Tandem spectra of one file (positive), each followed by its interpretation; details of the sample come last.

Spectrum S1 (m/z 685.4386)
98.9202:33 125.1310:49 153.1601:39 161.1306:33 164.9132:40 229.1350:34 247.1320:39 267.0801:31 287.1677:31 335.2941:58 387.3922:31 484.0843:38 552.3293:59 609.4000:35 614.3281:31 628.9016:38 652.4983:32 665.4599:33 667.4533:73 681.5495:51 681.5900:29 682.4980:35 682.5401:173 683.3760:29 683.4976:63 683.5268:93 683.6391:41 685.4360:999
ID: Ion formula probably C42H63NaO4P+. Another ion of the same compound would help confirm this. Observed at 14.2 min.

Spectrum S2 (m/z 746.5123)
83.0615:68 97.0648:50[C6H9O+] 109.1020:59[C8H13+] 111.1194:39 121.0973:46 123.1147:44 133.0986:43 147.1141:44 164.0057:148 164.9215:80 184.0737:142 292.2961:63[C20H38N+] 361.2706:236[C23H37O3+] 362.2722:48 387.2841:71 388.2996:39 390.2740:100 463.2293:55 583.5068:47[C39H67O3+] 601.5276:47 605.4938:124[C41H65O3+] 607.5007:39 609.5325:60 703.4667:243[C41H68O7P+ (loss of C2H5N)] 704.4670:83[C40H67NO7P+ (loss of C3H6)] 743.4838:57 743.5586:84 746.5095:999[C43H73NO7P+ (precursor)]
ID: Ion formula probably C43H73NO7P+. This scan alone may not settle the call. Estimated probability 0.76. Observed at 14.2 min.

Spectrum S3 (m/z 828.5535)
146.9795:247 147.9755:33[CH4NNaO4P+] 165.1138:72 169.1047:36 170.0964:39[C12H12N+] 170.1386:36 173.0822:34 181.0283:41 184.0710:222 281.0178:34 389.2549:35 513.2485:42 549.4196:34 624.5080:50 633.5013:51 641.5262:44 645.4908:478 646.4831:260 647.4901:97 768.4896:47[C43H72NNaO7P+ (loss of C3H8O)] 769.2490:49 769.4771:457[C43H71NaO8P+ (loss of C3H9N)] 770.4829:167 824.5443:60 825.4875:39 825.5772:39 826.6862:35 828.5536:999[C46H80NNaO8P+ (precursor)]
ID: Ion formula C46H80NNaO8P+; adduct and structure open. Class: Glycerophospholipids. This scan alone may not settle the call. Estimated probability 0.96. Observed at 14.3 min.

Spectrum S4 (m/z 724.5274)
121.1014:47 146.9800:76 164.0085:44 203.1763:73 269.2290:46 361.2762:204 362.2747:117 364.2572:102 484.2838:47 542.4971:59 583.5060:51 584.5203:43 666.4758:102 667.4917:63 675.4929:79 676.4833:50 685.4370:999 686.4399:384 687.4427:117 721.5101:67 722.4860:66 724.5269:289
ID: Ion formula probably C41H75NO7P+. Much of the strong signal is not assigned to this ion. Observed at 14.3 min.

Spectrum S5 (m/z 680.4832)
328.0831:52 346.2533:40[C25H32N+] 383.1419:80[C22H24O4P+] 439.1988:255[C26H32O4P+] 440.2100:59 495.2681:242[C30H40O4P+] 496.2614:50[C29H39NO4P+] 537.4897:253 538.4929:67 551.1957:40 551.3281:353[C34H48O4P+] 552.3226:92[C33H47NO4P+] 598.6217:46 607.3983:233 608.3950:104 613.4893:52 663.4557:999[C42H64O4P+ (loss of NH3)] 664.3768:63 664.4497:378[C41H63NO4P+ (loss of CH4)] 665.4539:53 677.4117:78 677.4601:59 677.5349:77 678.5158:107 678.6012:52
ID: Ion formula probably C42H67NO4P+. Estimated probability 0.80. Observed at 14.3 min.

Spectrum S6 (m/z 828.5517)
81.0718:52 86.0956:121[C5H12N+] 124.9326:29 124.9952:28 146.9810:136[C2H5NaO4P+] 159.1173:29[C12H15+] 184.0728:157 271.8880:29 282.0573:37 305.9824:70 307.2693:31 310.2947:32 418.8022:34 623.5003:108 645.3480:53[C34H55NaO8P+] 645.4889:347 646.4849:220 647.4908:41 763.5784:50 768.4726:43 769.4825:473 770.4786:152 771.4824:96 825.5221:32 825.5724:33 825.6096:31 826.4643:41 828.5542:999[C46H80NNaO8P+ (precursor)]
ID: Ion formula C46H80NNaO8P+; adduct and structure open. Class: Glycerophospholipids. Estimated probability 0.98. Observed at 14.3 min.

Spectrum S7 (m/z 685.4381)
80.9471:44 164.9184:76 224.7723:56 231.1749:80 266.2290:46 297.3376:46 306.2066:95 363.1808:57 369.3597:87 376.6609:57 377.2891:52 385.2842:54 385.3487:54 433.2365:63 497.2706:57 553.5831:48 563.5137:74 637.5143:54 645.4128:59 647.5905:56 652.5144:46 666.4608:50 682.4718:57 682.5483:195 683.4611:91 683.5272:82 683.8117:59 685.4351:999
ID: Ion formula probably C42H63NaO4P+. Another ion of the same compound would help confirm this. Observed at 14.3 min.

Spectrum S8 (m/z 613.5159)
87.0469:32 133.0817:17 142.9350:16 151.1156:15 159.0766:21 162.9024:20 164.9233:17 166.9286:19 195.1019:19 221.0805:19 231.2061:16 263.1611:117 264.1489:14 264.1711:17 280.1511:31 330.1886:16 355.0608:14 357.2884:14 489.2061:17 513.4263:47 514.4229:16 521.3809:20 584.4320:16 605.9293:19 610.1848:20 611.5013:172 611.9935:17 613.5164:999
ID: Ion formula probably C40H69O4+. This scan alone may not settle the call. Observed at 14.4 min.

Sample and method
Species: Mus musculus
MS platform: maXis
Time: 6 months
Extract: ethanol-water (9:1)
Method: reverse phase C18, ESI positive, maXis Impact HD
Treatment: high-fat diet
Genotype: wild type
Strain: C57Bl/6
Antibiotics: none
Material: feces
Health: NASH, obesity
Study: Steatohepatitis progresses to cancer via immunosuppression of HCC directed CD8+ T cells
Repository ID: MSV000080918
